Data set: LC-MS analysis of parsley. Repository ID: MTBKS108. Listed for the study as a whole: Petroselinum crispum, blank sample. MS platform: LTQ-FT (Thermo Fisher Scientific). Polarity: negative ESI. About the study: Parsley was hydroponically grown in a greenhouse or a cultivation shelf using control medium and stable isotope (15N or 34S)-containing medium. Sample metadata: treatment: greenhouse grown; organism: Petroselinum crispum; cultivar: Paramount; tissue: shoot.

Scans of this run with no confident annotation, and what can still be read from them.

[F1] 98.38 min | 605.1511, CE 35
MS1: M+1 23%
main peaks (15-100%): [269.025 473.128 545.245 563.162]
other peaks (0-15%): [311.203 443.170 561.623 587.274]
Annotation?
Best ion formula, uncertain: C28H29O15-. This scan alone may not settle the call.

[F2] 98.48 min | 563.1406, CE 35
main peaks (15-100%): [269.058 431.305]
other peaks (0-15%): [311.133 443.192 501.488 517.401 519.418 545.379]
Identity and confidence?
Best ion formula, uncertain: C26H27O14-. This scan alone may not settle the call. Some main peaks are unassigned, so the spectrum may be mixed. The spectrum may be mixed.

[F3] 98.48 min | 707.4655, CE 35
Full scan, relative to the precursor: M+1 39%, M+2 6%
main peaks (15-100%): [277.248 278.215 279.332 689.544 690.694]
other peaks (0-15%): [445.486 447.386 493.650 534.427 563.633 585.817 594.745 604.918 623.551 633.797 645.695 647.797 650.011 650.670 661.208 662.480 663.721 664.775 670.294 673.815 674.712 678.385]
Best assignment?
Best ion formula, uncertain: C40H68O8P-. This scan alone may not settle the call. Some main peaks are unassigned, so the spectrum may be mixed.

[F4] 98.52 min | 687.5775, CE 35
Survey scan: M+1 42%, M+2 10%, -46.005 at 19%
main peaks (15-100%): [641.570 [C39H77O6- (CH2O2 lost)]]
other peaks (0-15%): [414.897 416.144 545.147 579.354 603.252 613.291 619.483 624.927 626.128 627.354 642.887 643.507 644.113 655.388 658.958 669.377 670.425 671.445]
Best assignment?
Best ion formula, uncertain: C40H79O8-.

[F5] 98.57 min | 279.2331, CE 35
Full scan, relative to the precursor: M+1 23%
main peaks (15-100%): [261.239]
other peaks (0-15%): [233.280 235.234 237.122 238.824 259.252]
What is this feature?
Best ion formula, uncertain: C18H31O2-. Some main peaks are unassigned, so the spectrum may be mixed.

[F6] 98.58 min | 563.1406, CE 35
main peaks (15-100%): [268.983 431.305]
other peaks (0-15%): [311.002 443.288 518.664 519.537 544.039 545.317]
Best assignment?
Best ion formula, uncertain: C26H27O14-. This scan alone may not settle the call. Some main peaks are unassigned, so the spectrum may be mixed. The spectrum may be mixed.

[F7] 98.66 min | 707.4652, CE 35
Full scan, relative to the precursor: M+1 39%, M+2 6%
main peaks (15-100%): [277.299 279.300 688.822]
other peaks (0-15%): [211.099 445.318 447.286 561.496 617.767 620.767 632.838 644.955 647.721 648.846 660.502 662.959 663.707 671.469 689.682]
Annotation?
Best ion formula, uncertain: C38H69NaO8P-. This ion alone may not settle the call. Some main peaks are unassigned, so the spectrum may be mixed.

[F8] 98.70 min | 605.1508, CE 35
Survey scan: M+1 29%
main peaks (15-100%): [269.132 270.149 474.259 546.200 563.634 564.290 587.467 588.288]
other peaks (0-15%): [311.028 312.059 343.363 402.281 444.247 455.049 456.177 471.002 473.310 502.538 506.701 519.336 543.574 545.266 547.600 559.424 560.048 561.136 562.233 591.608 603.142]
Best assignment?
Best ion formula, uncertain: C28H29O15-. This scan alone may not settle the call. Some main peaks are unassigned, so the spectrum may be mixed.

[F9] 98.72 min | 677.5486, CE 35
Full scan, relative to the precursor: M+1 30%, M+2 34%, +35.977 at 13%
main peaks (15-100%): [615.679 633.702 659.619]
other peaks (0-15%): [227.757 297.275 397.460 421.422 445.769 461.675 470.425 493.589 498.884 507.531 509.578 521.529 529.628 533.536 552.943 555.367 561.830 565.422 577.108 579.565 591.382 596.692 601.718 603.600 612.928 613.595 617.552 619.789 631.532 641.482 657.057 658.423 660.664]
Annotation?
Likely inorganic or metal-containing ion.

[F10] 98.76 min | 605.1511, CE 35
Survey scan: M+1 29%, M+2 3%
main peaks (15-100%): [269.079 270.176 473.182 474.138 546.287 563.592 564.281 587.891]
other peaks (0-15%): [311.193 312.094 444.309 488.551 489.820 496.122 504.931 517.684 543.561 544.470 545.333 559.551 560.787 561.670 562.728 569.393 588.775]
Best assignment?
Best ion formula, uncertain: C28H29O15-. Some main peaks are unassigned, so the spectrum may be mixed.

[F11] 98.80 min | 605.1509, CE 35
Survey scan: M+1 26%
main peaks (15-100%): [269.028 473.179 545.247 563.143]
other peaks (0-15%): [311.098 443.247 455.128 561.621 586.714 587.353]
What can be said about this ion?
Best ion formula, uncertain: C28H29O15-. This scan alone may not settle the call.

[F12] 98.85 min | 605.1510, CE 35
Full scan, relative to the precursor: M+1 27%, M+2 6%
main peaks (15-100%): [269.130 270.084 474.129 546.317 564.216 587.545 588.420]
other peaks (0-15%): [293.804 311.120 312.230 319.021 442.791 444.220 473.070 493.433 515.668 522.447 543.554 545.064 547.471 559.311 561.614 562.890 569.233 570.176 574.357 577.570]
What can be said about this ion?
Best ion formula, uncertain: C28H29O15-. This scan alone may not settle the call. Some main peaks are unassigned, so the spectrum may be mixed.

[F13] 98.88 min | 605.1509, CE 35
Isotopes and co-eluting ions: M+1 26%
main peaks (15-100%): [269.117 [C17H17O3-] 473.122 [C27H21O8-] 545.150 563.177]
other peaks (0-15%): [311.202 443.216 561.798 586.819 587.493]
What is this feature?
Best ion formula, uncertain: C28H29O15-. This scan alone may not settle the call.

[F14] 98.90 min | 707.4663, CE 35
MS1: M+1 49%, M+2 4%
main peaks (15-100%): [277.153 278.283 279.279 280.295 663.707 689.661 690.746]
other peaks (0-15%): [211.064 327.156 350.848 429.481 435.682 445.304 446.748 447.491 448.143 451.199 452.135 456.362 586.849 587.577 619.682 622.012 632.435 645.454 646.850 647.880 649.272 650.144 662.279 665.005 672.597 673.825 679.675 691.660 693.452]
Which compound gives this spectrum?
Best ion formula, uncertain: C38H69NaO8P-. This ion alone may not settle the call. Some main peaks are unassigned, so the spectrum may be mixed.

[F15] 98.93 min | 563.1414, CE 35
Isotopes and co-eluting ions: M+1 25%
main peaks (15-100%): [269.119 [C17H17O3-] 431.204]
other peaks (0-15%): [311.081 413.223 443.243 519.516 545.260]
Best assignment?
The ion is C26H27O14-. This scan alone may not settle the call.
Candidates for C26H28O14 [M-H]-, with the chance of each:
- Schaftoside, O=c1cc(-c2ccc(O)cc2)oc2c(C3OCC(O)C(O)C3O)c(O)c(C3OC(CO)C(O)C(O)C3O)c(O)c12 21%
- Apiin, O=c1cc(-c2ccc(O)cc2)oc2cc(OC3OC(CO)C(O)C(O)C3OC3OCC(O)(CO)C3O)cc(O)c12 3%
- Isoschaftoside, O=c1cc(-c2ccc(O)cc2)oc2c(C3OC(CO)C(O)C(O)C3O)c(O)c(C3OCC(O)C(O)C3O)c(O)c12 3%
- not listed 73%

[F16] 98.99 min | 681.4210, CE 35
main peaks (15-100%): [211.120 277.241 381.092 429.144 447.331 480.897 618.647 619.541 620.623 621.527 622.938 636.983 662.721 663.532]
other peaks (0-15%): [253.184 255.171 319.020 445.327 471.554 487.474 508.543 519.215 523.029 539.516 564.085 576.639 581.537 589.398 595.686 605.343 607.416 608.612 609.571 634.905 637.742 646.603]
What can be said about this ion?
Best ion formula, uncertain: C37H61O11-. This scan alone may not settle the call. Some main peaks are unassigned, so the spectrum may be mixed. The spectrum may be mixed.
